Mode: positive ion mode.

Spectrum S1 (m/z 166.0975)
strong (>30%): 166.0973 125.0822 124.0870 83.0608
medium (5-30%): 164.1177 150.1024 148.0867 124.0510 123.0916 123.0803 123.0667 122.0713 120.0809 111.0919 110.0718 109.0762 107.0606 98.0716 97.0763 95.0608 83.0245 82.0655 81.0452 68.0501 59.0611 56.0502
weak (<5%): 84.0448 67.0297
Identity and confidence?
Fragments: 148.0867 C8H10N3+, 124.0870 C6H10N3+, 83.0608 C4H7N2+. Ion C8H12N3O+, likely [M+H]+ of C8H11N3O; structure open. Elutes at 5.5 min.
Candidates for C8H11N3O [M+H]+, with the chance of each: 0.09 N-(2,5-dimethylpyrimidin-4-yl)acetamide, CC(=O)Nc1nc(C)ncc1C (in silico); 0.04 CC(=O)Nc1cnc(C)nc1C (in silico); 0.04 CC(=O)Nc1nc(C)cnc1C (in silico); 0.83 other

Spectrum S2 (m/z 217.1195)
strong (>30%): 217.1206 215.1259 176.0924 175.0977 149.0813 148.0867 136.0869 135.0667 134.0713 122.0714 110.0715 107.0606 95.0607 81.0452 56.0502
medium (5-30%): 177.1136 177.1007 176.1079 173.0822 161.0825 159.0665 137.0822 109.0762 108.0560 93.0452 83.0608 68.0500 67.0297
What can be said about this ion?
Assigned ions: 175.0977 C9H11N4+, 136.0869 C7H10N3+, 135.0667 C6H7N4+, 134.0713 C7H8N3+, 110.0715 C5H8N3+, 95.0607 C5H7N2+. Ion formula probably C10H13N6+. Elutes at 5.5 min.

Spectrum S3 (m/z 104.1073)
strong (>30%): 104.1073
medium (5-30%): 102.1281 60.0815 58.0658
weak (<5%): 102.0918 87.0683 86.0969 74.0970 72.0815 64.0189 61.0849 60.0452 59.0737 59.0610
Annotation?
Assigned ions: 74.0970 C4H12N+, 60.0815 C3H10N+, 58.0658 C3H8N+. Ion formula probably C5H14NO+. Possibly formed in the source. Elutes at 5.5 min.

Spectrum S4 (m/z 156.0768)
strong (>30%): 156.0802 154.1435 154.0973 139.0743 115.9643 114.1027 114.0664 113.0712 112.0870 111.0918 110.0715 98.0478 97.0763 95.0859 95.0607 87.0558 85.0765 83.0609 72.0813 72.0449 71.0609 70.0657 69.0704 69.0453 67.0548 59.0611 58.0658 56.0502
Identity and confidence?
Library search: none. Formula candidates: C6H10N3O2+ 0.71. Top candidate: [M+H]+ of C6H9N3O2. Assuming C6H10N3O2+: assigned ions: 114.0664 C4H8N3O+, 112.0870 C5H10N3+, 110.0715 C5H8N3+, 70.0657 C4H8N+, 69.0453 C3H5N2+, 58.0658 C3H8N+. Precursor loses C2H2O to 114.0664, HNCO to 113.0712, CO2 to 112.0870, CH2O2 to 110.0715. Elutes at 5.5 min.

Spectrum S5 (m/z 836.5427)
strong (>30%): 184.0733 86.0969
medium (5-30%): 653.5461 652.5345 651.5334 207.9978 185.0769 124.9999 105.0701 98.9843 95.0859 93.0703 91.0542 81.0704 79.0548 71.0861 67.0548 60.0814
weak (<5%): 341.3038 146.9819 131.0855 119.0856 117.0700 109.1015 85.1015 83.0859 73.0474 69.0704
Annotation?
Ion formula probably C44H80NNaO10P+. Another ion of the same compound would help confirm this. Elutes at 5.5 min.

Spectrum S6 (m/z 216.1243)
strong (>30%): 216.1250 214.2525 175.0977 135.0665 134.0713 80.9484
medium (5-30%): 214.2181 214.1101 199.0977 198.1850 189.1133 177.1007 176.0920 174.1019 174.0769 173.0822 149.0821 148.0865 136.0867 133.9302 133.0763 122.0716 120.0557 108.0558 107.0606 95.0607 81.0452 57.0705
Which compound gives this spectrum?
Main product ions: 175.0977 C9H11N4+, 135.0665 C6H7N4+, 134.0713 C7H8N3+. Ion formula probably C11H14N5+. Elutes at 5.5 min.

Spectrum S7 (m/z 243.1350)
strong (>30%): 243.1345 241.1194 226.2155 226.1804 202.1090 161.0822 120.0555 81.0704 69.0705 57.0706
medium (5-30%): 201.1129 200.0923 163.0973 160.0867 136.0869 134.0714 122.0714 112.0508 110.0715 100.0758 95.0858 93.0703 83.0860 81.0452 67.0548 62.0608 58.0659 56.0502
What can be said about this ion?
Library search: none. No confident formula. Fragments with one fitting formula: 136.0869 C7H10N3+, 120.0555 C6H6N3+, 95.0858 C7H11+, 81.0704 C6H9+, 69.0705 C5H9+, 62.0608 C2H8NO+, 57.0706 C4H9+, 56.0502 C3H6N+. Elutes at 5.5 min.

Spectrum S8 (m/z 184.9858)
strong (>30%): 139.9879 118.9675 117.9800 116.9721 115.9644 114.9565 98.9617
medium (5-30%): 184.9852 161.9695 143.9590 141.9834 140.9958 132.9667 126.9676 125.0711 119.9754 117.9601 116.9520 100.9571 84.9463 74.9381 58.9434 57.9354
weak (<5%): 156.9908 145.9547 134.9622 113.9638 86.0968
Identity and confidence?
Reads as inorganic or metal-containing ion. Elutes at 5.6 min.

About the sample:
Species: Mus musculus
MS platform: Q Exactive
Latitude and longitude as deposited: 35.19 N, 97.44 W
Treatment: vehicle
Method: C8 column, positive mode, Q Exactive
Extract: methanol-water (1:1)
Material: heart slices
Title: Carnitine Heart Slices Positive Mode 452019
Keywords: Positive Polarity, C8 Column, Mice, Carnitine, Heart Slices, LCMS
